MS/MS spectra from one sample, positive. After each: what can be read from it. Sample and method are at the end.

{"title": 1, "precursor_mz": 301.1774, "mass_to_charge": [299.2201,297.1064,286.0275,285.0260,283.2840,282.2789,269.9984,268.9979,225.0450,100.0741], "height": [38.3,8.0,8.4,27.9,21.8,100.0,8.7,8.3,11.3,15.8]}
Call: Tentative composition C17H26NaO3+. This ion alone may not settle the call. Much of the strong signal is not assigned to this ion. Retention time: 340 s.

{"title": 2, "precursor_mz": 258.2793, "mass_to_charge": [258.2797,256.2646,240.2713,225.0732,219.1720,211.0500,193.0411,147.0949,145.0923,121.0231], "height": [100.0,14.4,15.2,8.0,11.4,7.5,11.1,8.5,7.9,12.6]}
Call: Tentative composition C16H36NO+. Retention time: 311 s.

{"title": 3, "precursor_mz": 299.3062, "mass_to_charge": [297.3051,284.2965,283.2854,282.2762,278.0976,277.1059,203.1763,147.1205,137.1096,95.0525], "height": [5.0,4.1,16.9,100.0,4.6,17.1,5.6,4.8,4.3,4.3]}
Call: Ion formula C18H39N2O+; adduct and structure open. Retention time: 357 s.

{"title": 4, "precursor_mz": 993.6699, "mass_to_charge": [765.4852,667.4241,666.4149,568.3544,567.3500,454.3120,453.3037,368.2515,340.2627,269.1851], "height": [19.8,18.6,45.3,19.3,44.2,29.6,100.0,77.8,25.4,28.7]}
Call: Likely formula C49H88N10O11 ([M+H]+, ion C49H89N10O11+). Retention time: 331 s.
Peaks:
- 666.4149 = C27H56N9O10+

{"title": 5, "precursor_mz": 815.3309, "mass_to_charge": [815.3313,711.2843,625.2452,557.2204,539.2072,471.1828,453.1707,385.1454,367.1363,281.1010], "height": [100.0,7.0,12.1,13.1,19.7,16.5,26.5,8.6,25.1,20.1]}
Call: Ion formula C36H56NaO19+; adduct and structure open. Retention time: 327 s.
Peaks:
- 281.1010 = C12H18NaO6+
- 385.1454 = C25H21O4+
- 471.1828 = C20H32NaO11+
- 557.2204 = C24H38NaO13+
- 625.2452 = C28H42NaO14+
- 815.3313 = C36H56NaO19+ precursor

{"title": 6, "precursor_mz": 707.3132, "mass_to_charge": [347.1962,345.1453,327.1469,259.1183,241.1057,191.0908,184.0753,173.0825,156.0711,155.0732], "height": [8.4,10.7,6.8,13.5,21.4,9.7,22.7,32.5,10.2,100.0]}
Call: Ion formula C32H51O17+; adduct and structure open. This ion alone may not settle the call. Much of the strong signal is not assigned to this ion. Retention time: 313 s.

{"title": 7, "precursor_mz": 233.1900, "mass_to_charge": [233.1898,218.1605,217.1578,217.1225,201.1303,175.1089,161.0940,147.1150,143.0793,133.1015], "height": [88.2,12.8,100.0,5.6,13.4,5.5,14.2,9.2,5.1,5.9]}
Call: Tentative composition C16H25O+. A better scan would help confirm this. Retention time: 336 s.

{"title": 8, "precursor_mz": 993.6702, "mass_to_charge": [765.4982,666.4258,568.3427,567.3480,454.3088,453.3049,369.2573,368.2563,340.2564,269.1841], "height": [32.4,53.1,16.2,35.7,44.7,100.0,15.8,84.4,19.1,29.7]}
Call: Likely formula C49H88N10O11 ([M+H]+, ion C49H89N10O11+). Retention time: 309 s.
Peaks:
- 666.4258 = C36H60NO10+

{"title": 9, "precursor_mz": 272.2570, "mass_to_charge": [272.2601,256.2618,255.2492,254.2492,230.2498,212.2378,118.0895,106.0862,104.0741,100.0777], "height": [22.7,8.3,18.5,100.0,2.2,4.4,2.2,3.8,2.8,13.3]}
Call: Likely formula C16H33NO2 ([M+H]+, ion C16H34NO2+). Retention time: 299 s.
Peaks:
- 212.2378 = C14H30N+
- 254.2492 = C16H32NO+
- 272.2601 = C16H34NO2+ precursor
Ranked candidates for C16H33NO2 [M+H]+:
- 0.11 CCCCCCCCCCCCN1CCOC(O)C1 (in silico)
- 0.89 not listed

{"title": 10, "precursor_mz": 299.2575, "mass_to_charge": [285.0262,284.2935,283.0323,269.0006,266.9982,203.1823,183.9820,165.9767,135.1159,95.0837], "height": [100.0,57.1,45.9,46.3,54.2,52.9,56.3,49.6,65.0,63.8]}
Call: Tentative composition C18H35O3+. Much of the strong signal is not assigned to this ion. Retention time: 334 s.

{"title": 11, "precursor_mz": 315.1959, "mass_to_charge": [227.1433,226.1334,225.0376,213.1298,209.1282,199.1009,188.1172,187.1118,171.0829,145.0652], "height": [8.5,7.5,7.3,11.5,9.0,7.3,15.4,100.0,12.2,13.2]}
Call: Tentative composition C20H27O3+. The call may need more than this one scan. Retention time: 350 s.
Peaks:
- 145.0652 = C10H9O+
- 187.1118 = C13H15O+
- 227.1433 = C16H19O+

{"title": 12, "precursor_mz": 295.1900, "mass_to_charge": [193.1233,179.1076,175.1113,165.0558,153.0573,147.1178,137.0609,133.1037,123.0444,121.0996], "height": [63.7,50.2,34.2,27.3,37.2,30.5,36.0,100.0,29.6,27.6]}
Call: Ion formula C17H27O4+; adduct and structure open. Retention time: 324 s.
Peaks:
- 123.0444 = C7H7O2+
- 137.0609 = C8H9O2+
- 147.1178 = C11H15+
- 165.0558 = C9H9O3+
- 175.1113 = C12H15O+
- 179.1076 = C11H15O2+
- 193.1233 = C12H17O2+

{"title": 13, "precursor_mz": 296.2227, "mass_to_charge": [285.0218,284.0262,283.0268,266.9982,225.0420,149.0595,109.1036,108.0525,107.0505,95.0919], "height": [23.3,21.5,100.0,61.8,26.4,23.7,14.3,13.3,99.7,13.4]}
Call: Tentative composition C17H30NO3+. Much of the strong signal is not assigned to this ion. Retention time: 342 s.

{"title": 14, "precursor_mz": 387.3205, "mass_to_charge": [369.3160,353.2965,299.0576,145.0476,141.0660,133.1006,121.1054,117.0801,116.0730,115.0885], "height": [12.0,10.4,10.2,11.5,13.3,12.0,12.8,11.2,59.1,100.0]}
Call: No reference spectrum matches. No formula scored well. Fragments with one fitting formula: 141.0660 C6H9N2O2+. Retention time: 320 s.

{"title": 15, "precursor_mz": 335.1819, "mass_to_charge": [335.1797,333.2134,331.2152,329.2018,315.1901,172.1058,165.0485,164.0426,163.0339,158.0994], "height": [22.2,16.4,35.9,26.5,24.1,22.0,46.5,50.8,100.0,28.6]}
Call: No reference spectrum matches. No formula scored well. Retention time: 324 s.

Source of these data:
MS platform: maXis
Run details: run type: blank; method: C18 reversed phase, ESI positive, maXis Q-TOF
Dataset: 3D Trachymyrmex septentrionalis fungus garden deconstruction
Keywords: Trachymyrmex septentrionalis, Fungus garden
